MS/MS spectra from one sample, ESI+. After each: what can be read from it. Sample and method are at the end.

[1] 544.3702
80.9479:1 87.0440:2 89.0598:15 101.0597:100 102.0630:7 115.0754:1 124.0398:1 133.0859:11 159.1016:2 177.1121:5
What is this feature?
Fragments with one fitting formula: 133.0859 C6H13O3+, 101.0597 C5H9O2+, 89.0598 C4H9O2+. Possible markers: 89.0598 (polyethylene glycol unit). Candidate ion formulas, none certain: C25H54NO11+ (score 0.15, explains 75%). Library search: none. Observed at 451 s.

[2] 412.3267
89.0597:5[C4H9O2+] 115.0752:8[C6H11O2+] 117.0910:100[C6H13O2+] 118.0944:9 175.1328:45[C9H19O3+] 176.1363:7 233.1743:9 251.1858:7[C12H27O5+ (C8H19NO2 lost)] 367.2687:31[C18H39O7+ (C2H7N lost)] 368.2720:9
Identity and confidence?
Best ion formula, uncertain: C20H46NO7+. (p = 0.59). Observed at 369 s.
Ranked candidates for C20H42O7 [M+NH4]+: 0.32 CCOCC(C)OCC(C)OCC(C)OCC(C)OCC(C)OCC(C)O; 0.15 CCOC(C)COC(C)COC(C)COC(C)COC(C)COC(C)CO; 0.53 none of these

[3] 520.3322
87.0442:100[C4H7O2+] 88.0474:6 89.0598:35[C4H9O2+] 95.0490:3 113.0596:21[C6H9O2+] 131.0701:16[C6H11O3+] 133.0859:23[C6H13O3+] 175.0962:7[C8H15O4+] 177.1123:8[C8H17O4+] 447.3459:3
What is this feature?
Likely undecaethylene glycol, OCCOCCOCCOCCOCCOCCOCCOCCOCCOCCOCCO (C22H46O12, [M+NH4]+). Class: Organooxygen compounds. (p = 0.71). Observed at 295 s.
Ranked candidates for C22H46O12 [M+NH4]+: 0.71 undecaethylene glycol, OCCOCCOCCOCCOCCOCCOCCOCCOCCOCCOCCO; 0.29 none of these

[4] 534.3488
87.0442:10[C4H7O2+] 89.0598:94[C4H9O2+] 90.0631:5 103.0754:100[C5H11O2+] 104.0786:7 133.0859:63[C6H13O3+] 134.0894:5 147.1015:39[C7H15O3+] 177.1124:17[C8H17O4+] 517.3233:7[C23H49O12+ (NH3 lost)]
Annotation?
Likely COCCOCCOCCOCCOCCOCCOCCOCCOCCOCCOCCO (C23H48O12, [M+NH4]+). Class: Organooxygen compounds. (p = 0.77). Observed at 288 s.
Ranked candidates for C23H48O12 [M+NH4]+: 0.77 COCCOCCOCCOCCOCCOCCOCCOCCOCCOCCOCCO; 0.23 none of these

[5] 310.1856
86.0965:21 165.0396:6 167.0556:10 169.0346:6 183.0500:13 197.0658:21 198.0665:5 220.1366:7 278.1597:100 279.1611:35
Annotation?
Mass differences fit CH4O to 278.1597. Fragments with one fitting formula: 86.0965 C5H12N+. Possible markers: 86.0965 (leucine or isoleucine immonium). No confident formula. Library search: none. Observed at 419 s.

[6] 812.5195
87.0441:18[C4H7O2+] 89.0598:100[C4H9O2+] 90.0630:3 107.0704:2 131.0705:7[C6H11O3+] 133.0859:72[C6H13O3+] 134.0894:5 177.1122:21[C8H17O4+] 447.3470:2 812.5219:5[C36H78NO18+ precursor]
What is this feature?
C36H78NO18+; most likely C36H74O18 as [M+NH4]+. No structure assigned. Class: Organooxygen compounds. (p = 0.89). Observed at 305 s.
Ranked candidates for C36H74O18 [M+NH4]+: 0.30 CCC(COCCOCCOCCOCCOCCO)(COCCOCCOCCOCCOCCO)COCCOCCOCCOCCOCCO; 0.05 CCC(COCCOCCOCCOCCO)(COCCOCCOCCOCCO)COCCOCCOCCOCCOCCOCCOCCO (in silico); 0.04 CCC(CO)(COCCOCCOCCOCCOCCOCCOCCO)COCCOCCOCCOCCOCCOCCOCCOCCO (in silico); 0.61 none of these

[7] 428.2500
87.0442:50[C4H7O2+] 89.0598:75[C4H9O2+] 103.0390:100[C4H7O3+] 131.0703:18[C6H11O3+] 133.0859:58[C6H13O3+] 147.0652:14[C6H11O4+] 175.0968:11[C8H15O4+] 177.1122:15[C8H17O4+] 191.0914:7[C8H15O5+] 428.2481:31[C18H38NO10+ precursor]
Which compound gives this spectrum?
C18H38NO10+; most likely C18H34O10 as [M+NH4]+. No structure assigned. (p = 0.89). Observed at 278 s.
Ranked candidates for C18H34O10 [M+NH4]+: 0.19 O=C1COCCOCCOCCOCCOCCOCCOCCOCCO1 (in silico); 0.81 none of these

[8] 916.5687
87.0442:25[C4H7O2+] 89.0598:100[C4H9O2+] 90.0631:4 117.0908:3 131.0703:6[C6H11O3+] 133.0858:56[C6H13O3+] 134.0894:3 175.0962:4 177.1122:15[C8H17O4+] 447.3477:3
Best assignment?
Likely OCCOCCOCCOCCOCCOCCOCCOCCOCCOCCOCCOCCOCCOCCOCCOCCOCCOCCOCCOCCO (C40H82O21, [M+NH4]+). Class: Organooxygen compounds. (p = 0.77). Observed at 322 s.
Ranked candidates for C40H82O21 [M+NH4]+: 0.77 OCCOCCOCCOCCOCCOCCOCCOCCOCCOCCOCCOCCOCCOCCOCCOCCOCCOCCOCCOCCO; 0.23 none of these

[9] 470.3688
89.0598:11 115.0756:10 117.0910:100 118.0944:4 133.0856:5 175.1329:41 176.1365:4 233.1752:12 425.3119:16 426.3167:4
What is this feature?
Mass differences fit C2H7N to 425.3119. Fragments with one fitting formula: 117.0910 C6H13O2+, 115.0756 C6H11O2+, 89.0598 C4H9O2+. No confident formula. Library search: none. Observed at 414 s.

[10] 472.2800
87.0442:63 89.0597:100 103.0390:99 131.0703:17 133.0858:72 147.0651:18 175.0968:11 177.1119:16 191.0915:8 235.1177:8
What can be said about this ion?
Fragments with one fitting formula: 133.0858 C6H13O3+, 131.0703 C6H11O3+, 103.0390 C4H7O3+, 89.0597 C4H9O2+, 87.0442 C4H7O2+. Possible markers: 133.0858 (polyethylene glycol unit), 89.0597 (polyethylene glycol unit). No confident formula. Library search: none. Observed at 293 s.

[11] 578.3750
87.0441:12[C4H7O2+] 89.0598:96[C4H9O2+] 90.0630:6 103.0754:100[C5H11O2+] 104.0786:6 117.0908:5[C6H13O2+] 131.0702:5[C6H11O3+] 133.0859:60[C6H13O3+] 147.1015:36[C7H15O3+] 177.1120:16[C8H17O4+]
What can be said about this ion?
Likely COCCOCCOCCOCCOCCOCCOCCOCCOCCOCCOCCOCCO (C25H52O13, [M+NH4]+). Class: Organooxygen compounds. (p = 0.70). Observed at 297 s.
Ranked candidates for C25H52O13 [M+NH4]+: 0.70 COCCOCCOCCOCCOCCOCCOCCOCCOCCOCCOCCOCCO; 0.30 none of these

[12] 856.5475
87.0441:21[C4H7O2+] 89.0598:100[C4H9O2+] 90.0630:2 131.0701:2 133.0858:60[C6H13O3+] 134.0894:3 175.0964:2 177.1120:14[C8H17O4+] 221.1380:2 856.5490:9[C38H82NO19+ precursor]
Which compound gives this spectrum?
Best ion formula, uncertain: C38H82NO19+. Class: Organooxygen compounds. (p = 0.66). Observed at 311 s.
Ranked candidates for C38H78O19 [M+NH4]+: 0.08 CCC(CO)(COCCOCCOCCOCCOCCOCCOCCOCCO)COCCOCCOCCOCCOCCOCCOCCOCCO (in silico); 0.04 OCCOCCOCCOCCOCCOCCOCCOCCOCCCCOCCOCCOCCOCCOCCOCCOCCOCCOCCO; 0.88 none of these

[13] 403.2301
213.1083:1 225.0467:1 271.1523:2 331.2086:44[C15H32NaO6+ (C3H4O2 lost)] 332.2125:10 403.2299:100[C18H36NaO8+ precursor]
Annotation?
Best ion formula, uncertain: C18H36NaO8+. (p = 0.89). Observed at 385 s.

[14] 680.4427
87.0442:16[C4H7O2+] 89.0598:100[C4H9O2+] 90.0630:6 131.0703:5[C6H11O3+] 133.0859:70[C6H13O3+] 134.0894:6 177.1122:21[C8H17O4+] 221.1389:4[C10H21O5+] 635.3826:5[C28H59O15+ (C2H7N lost)] 680.4419:9[C30H66NO15+ precursor]
Annotation?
C30H66NO15+; most likely C30H62O15 as [M+NH4]+. No structure assigned. Class: Organooxygen compounds. (p = 0.87). Observed at 282 s.
Ranked candidates for C30H62O15 [M+NH4]+: 0.43 CCOCCOCCOCCOCCOCCOCCOCCOCCOCCOCCOCCOCCOCCOCCO; 0.17 OCCOCCOCCOCCOCCOCCOCCCCOCCOCCOCCOCCOCCOCCOCCO; 0.40 none of these

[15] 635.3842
87.0442:20[C4H7O2+] 89.0598:100[C4H9O2+] 90.0631:4 103.0389:3 117.0545:3 131.0703:4[C6H11O3+] 133.0859:54[C6H13O3+] 134.0890:4 175.0966:3 177.1122:12[C8H17O4+]
Annotation?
Likely HO-PEG14-OH, OCCOCCOCCOCCOCCOCCOCCOCCOCCOCCOCCOCCOCCOCCO (C28H58O15, [M+H]+). Class: Organooxygen compounds. (p = 0.83). Observed at 283 s.
Ranked candidates for C28H58O15 [M+H]+: 0.83 HO-PEG14-OH, OCCOCCOCCOCCOCCOCCOCCOCCOCCOCCOCCOCCOCCOCCO; 0.17 none of these

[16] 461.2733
128.9535:3 133.0860:3[C6H13O3+] 229.1041:4[C9H18NaO5+] 273.1662:4[C12H26NaO5+ (C9H16O4 lost)] 287.1456:15[C12H24NaO6+ (C9H18O3 lost)] 331.2096:8[C15H32NaO6+ (C6H10O3 lost)] 345.1910:7 389.2501:20[C18H38NaO7+ (C3H4O2 lost)] 390.2552:9 461.2725:100[C21H42NaO9+ precursor]
Which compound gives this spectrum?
C21H42NaO9+; most likely C21H42O9 as [M+Na]+. No structure assigned. A better scan would help confirm this. (p = 0.88). Observed at 421 s.
Ranked candidates for C21H42O9 [M+Na]+: 0.39 CCCCCCOCCOCCOCCOCCOCCOCCOCCC(=O)O; 0.04 CC(O)COC(C)COC(C)COC(C)COC(C)COC(C)COCCC(=O)O; 0.03 CC(O)COC(C)COC(C)COC(C)COC(C)COC(C)COC(C)C(=O)O (in silico); 0.54 none of these

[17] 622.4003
87.0442:18[C4H7O2+] 89.0598:100[C4H9O2+] 90.0633:7 103.0754:100[C5H11O2+] 104.0789:6 117.0909:6[C6H13O2+] 131.0706:3 133.0859:71[C6H13O3+] 147.1016:36[C7H15O3+] 177.1124:16[C8H17O4+]
What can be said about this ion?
Tentatively COCCOCCOCCOCCOCCOCCOCCOCCOCCOCCOCCOCCOCCO (C27H56O14, [M+NH4]+). Class: Organooxygen compounds. (p = 0.65). Observed at 306 s.
Ranked candidates for C27H56O14 [M+NH4]+: 0.65 COCCOCCOCCOCCOCCOCCOCCOCCOCCOCCOCCOCCOCCO; 0.35 none of these

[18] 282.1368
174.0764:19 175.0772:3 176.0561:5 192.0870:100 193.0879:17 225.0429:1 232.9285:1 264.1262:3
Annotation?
Candidate ion formulas, none certain: C11H24NO5S+ (score 0.86, explains 69%). The first would be C11H23NO5S as [M+H]+. If C11H24NO5S+: peaks explained: 192.0870 C7H14NO5+, 176.0561 C6H10NO5+, 174.0764 C7H12NO4+. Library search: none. Observed at 439 s.

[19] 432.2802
87.0442:100[C4H7O2+] 88.0475:5 89.0599:21[C4H9O2+] 95.0491:4 113.0598:12[C6H9O2+] 131.0704:16[C6H11O3+] 133.0859:15[C6H13O3+] 157.0862:4[C8H13O3+] 175.0965:12[C8H15O4+] 351.2020:4[C16H31O8+ (C2H11NO2 lost)]
Best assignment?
Likely Nonaethylene glycol, OCCOCCOCCOCCOCCOCCOCCOCCOCCO (C18H38O10, [M+NH4]+). Class: Organooxygen compounds. (p = 0.79). Observed at 272 s.
Ranked candidates for C18H38O10 [M+NH4]+: 0.79 Nonaethylene glycol, OCCOCCOCCOCCOCCOCCOCCOCCOCCO; 0.21 none of these

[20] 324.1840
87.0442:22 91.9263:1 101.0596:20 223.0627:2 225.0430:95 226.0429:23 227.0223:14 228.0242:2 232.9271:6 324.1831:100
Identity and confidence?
Reads as siloxane background ion. (p = 0.95). Observed at 459 s.

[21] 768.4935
87.0441:21[C4H7O2+] 89.0598:100[C4H9O2+] 90.0631:4 131.0703:7[C6H11O3+] 133.0858:67[C6H13O3+] 134.0893:5 175.0965:4[C8H15O4+] 177.1121:17[C8H17O4+] 723.4333:3 768.4987:7[C34H74NO17+ precursor]
Best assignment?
C34H74NO17+; most likely C34H70O17 as [M+NH4]+. No structure assigned. Class: Organooxygen compounds. (p = 0.90). Observed at 298 s.
Ranked candidates for C34H70O17 [M+NH4]+: 0.07 CCC(CO)(COCCOCCOCCOCCOCCOCCOCCO)COCCOCCOCCOCCOCCOCCOCCO (in silico); 0.04 CCC(COCCOCCOCCOCCO)(COCCOCCOCCOCCOCCO)COCCOCCOCCOCCOCCO (in silico); 0.89 none of these

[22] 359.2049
91.9286:2 286.7635:2 297.2047:2[C15H30NaO4+ (CH2O3 lost)] 313.1981:12[C15H30NaO5+ (CH2O2 lost)] 359.2042:100[C16H32NaO7+ precursor]
Identity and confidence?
C16H32NaO7+; most likely C16H32O7 as [M+Na]+. No structure assigned. Another ion of the same compound would help confirm this. (p = 0.85). Observed at 412 s.

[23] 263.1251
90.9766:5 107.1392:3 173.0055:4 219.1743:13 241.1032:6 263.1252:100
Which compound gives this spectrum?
The ion is C13H20NaO4+. Another ion of the same compound would help confirm this. Observed at 408 s.

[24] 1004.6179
87.0441:28[C4H7O2+] 89.0598:100[C4H9O2+] 90.0632:3 113.0597:2 117.0910:3 131.0705:8[C6H11O3+] 133.0859:58[C6H13O3+] 134.0892:3 175.0961:4[C8H15O4+] 177.1121:17[C8H17O4+]
Which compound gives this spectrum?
Likely OCCOCCOCCOCCOCCOCCOCCOCCOCCOCCOCCOCCOCCOCCOCCOCCOCCOCCOCCOCCOCCOCCO (C44H90O23, [M+NH4]+). Class: Organooxygen compounds. (p = 0.75). Observed at 332 s.
Ranked candidates for C44H90O23 [M+NH4]+: 0.75 OCCOCCOCCOCCOCCOCCOCCOCCOCCOCCOCCOCCOCCOCCOCCOCCOCCOCCOCCOCCOCCOCCO; 0.25 none of these

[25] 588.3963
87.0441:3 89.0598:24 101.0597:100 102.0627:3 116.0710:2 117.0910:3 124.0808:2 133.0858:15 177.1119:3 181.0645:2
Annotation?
Fragments with one fitting formula: 101.0597 C5H9O2+, 89.0598 C4H9O2+. Possible markers: 89.0598 (polyethylene glycol unit). No confident formula. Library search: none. Observed at 456 s.

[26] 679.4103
87.0442:19[C4H7O2+] 89.0598:100[C4H9O2+] 90.0631:3 103.0391:3 117.0546:3 131.0705:4[C6H11O3+] 133.0858:59[C6H13O3+] 134.0891:5 177.1122:13[C8H17O4+] 447.3465:2
What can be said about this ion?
Likely HO-PEG15-OH, OCCOCCOCCOCCOCCOCCOCCOCCOCCOCCOCCOCCOCCOCCOCCO (C30H62O16, [M+H]+). Class: Organooxygen compounds. (p = 0.86). Observed at 291 s.
Ranked candidates for C30H62O16 [M+H]+: 0.86 HO-PEG15-OH, OCCOCCOCCOCCOCCOCCOCCOCCOCCOCCOCCOCCOCCOCCOCCO; 0.14 none of these

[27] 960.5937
87.0442:28[C4H7O2+] 89.0598:100[C4H9O2+] 90.0629:3 117.0910:3 131.0701:8[C6H11O3+] 133.0859:52[C6H13O3+] 134.0893:4 175.0962:5[C8H15O4+] 177.1121:15[C8H17O4+] 447.3462:3
Which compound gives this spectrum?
Likely OCCOCCOCCOCCOCCOCCOCCOCCOCCOCCOCCOCCOCCOCCOCCOCCOCCOCCOCCOCCOCCO (C42H86O22, [M+NH4]+). Class: Organooxygen compounds. (p = 0.77). Observed at 327 s.
Ranked candidates for C42H86O22 [M+NH4]+: 0.77 OCCOCCOCCOCCOCCOCCOCCOCCOCCOCCOCCOCCOCCOCCOCCOCCOCCOCCOCCOCCOCCO; 0.23 none of these

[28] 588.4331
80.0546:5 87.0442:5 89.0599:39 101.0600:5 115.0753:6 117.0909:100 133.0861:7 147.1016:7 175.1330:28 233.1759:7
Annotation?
Fragments with one fitting formula: 147.1016 C7H15O3+, 133.0861 C6H13O3+, 117.0909 C6H13O2+, 115.0753 C6H11O2+, 89.0599 C4H9O2+. Possible markers: 89.0599 (polyethylene glycol unit). No confident formula. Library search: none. Observed at 468 s.

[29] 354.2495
87.0442:94[C4H7O2+] 101.0599:14[C5H9O2+] 117.0910:76[C6H13O2+] 118.0943:7 140.0681:100 145.0859:58[C7H13O3+] 146.0899:6 175.1328:22[C9H19O3+ (C7H17NO4 lost)] 309.2268:8[C15H33O6+ (CH3NO lost)] 337.2212:8[C16H33O7+ (NH3 lost)]
Best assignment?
C16H36NO7+; most likely C16H32O7 as [M+NH4]+. No structure assigned. (p = 0.93). Observed at 409 s.
Ranked candidates for C16H32O7 [M+NH4]+: 0.08 CC(O)COC(C)COC(C)COC(C)COC(C)COC=O (in silico); 0.06 O=COCCCOCCCOCCCOCCCOCCCO (in silico); 0.86 none of these

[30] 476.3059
87.0441:100[C4H7O2+] 88.0475:4 89.0597:29[C4H9O2+] 95.0492:5[C6H7O+] 113.0597:14[C6H9O2+] 131.0702:16[C6H11O3+] 133.0857:16[C6H13O3+] 175.0963:5[C8H15O4+] 177.1124:6[C8H17O4+] 219.1231:6[C10H19O5+]
What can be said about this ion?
Likely decaethylene glycol, OCCOCCOCCOCCOCCOCCOCCOCCOCCOCCO (C20H42O11, [M+NH4]+). Class: Organooxygen compounds. (p = 0.73). Observed at 284 s.
Ranked candidates for C20H42O11 [M+NH4]+: 0.73 decaethylene glycol, OCCOCCOCCOCCOCCOCCOCCOCCOCCOCCO; 0.03 COC(COCCOCCOCCOCCOCCOCCOCCOCCO)OC; 0.24 none of these

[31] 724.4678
87.0442:21[C4H7O2+] 89.0598:100[C4H9O2+] 90.0631:6 131.0701:5[C6H11O3+] 133.0859:77[C6H13O3+] 134.0890:6 175.0966:4 177.1121:21[C8H17O4+] 679.4090:4 724.4702:8[C32H70NO16+ precursor]
Annotation?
Best ion formula, uncertain: C32H70NO16+. (p = 0.59). Observed at 290 s.
Ranked candidates for C32H66O16 [M+NH4]+: 0.11 OCCOCCOCCOCCOCCOCCOCCOCCCCOCCOCCOCCOCCOCCOCCOCCO (in silico); 0.04 CCOCCOCCOCCOCCOCCOCCOCCOCCOCCOCCOCCOCCOCCOCCOCCO; 0.85 none of these

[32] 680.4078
87.0442:11[C4H7O2+] 89.0598:56[C4H9O2+] 103.0390:3 117.0546:100[C5H9O3+] 117.0911:3 118.0578:4 131.0701:4 133.0859:33[C6H13O3+] 161.0809:9[C7H13O4+] 177.1122:9[C8H17O4+]
Identity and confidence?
Tentatively COC(=O)COCCOCCOCCOCCOCCOCCOCCOCCOCCOCCOCCOCCOCCO (C29H58O16, [M+NH4]+). Class: Carboxylic acids and derivatives. (p = 0.69). Observed at 321 s.
Ranked candidates for C29H58O16 [M+NH4]+: 0.69 COC(=O)COCCOCCOCCOCCOCCOCCOCCOCCOCCOCCOCCOCCOCCO; 0.03 O=C(O)CCOCCOCCOCCOCCOCCOCCOCCOCCOCCOCCOCCOCCOCCO; 0.28 none of these

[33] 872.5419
87.0441:24[C4H7O2+] 89.0598:100[C4H9O2+] 90.0629:4 107.0703:3 117.0910:2 131.0702:6[C6H11O3+] 133.0859:60[C6H13O3+] 134.0893:4 175.0965:4 177.1121:13[C8H17O4+]
What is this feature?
Likely OCCOCCOCCOCCOCCOCCOCCOCCOCCOCCOCCOCCOCCOCCOCCOCCOCCOCCOCCO (C38H78O20, [M+NH4]+). Class: Organooxygen compounds. (p = 0.73). Observed at 316 s.
Ranked candidates for C38H78O20 [M+NH4]+: 0.73 OCCOCCOCCOCCOCCOCCOCCOCCOCCOCCOCCOCCOCCOCCOCCOCCOCCOCCOCCO; 0.27 none of these

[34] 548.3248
87.0441:18[C4H7O2+] 89.0598:70[C4H9O2+] 103.0390:6[C4H7O3+] 103.0755:5[C5H11O2+] 117.0546:100[C5H9O3+] 118.0582:5 131.0701:4 133.0858:45[C6H13O3+] 161.0805:11[C7H13O4+] 177.1116:13[C8H17O4+]
Best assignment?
Likely COC(=O)COCCOCCOCCOCCOCCOCCOCCOCCOCCOCCO (C23H46O13, [M+NH4]+). Class: Carboxylic acids and derivatives. (p = 0.73). Observed at 294 s.
Ranked candidates for C23H46O13 [M+NH4]+: 0.73 COC(=O)COCCOCCOCCOCCOCCOCCOCCOCCOCCOCCO; 0.04 O=C(O)CCOCCOCCOCCOCCOCCOCCOCCOCCOCCOCCO; 0.23 none of these

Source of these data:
Acquired on: Q Exactive
Run type: blank
Method: positive mode
Title: Marine DOM Hawaii K-Bay Survey
Keywords: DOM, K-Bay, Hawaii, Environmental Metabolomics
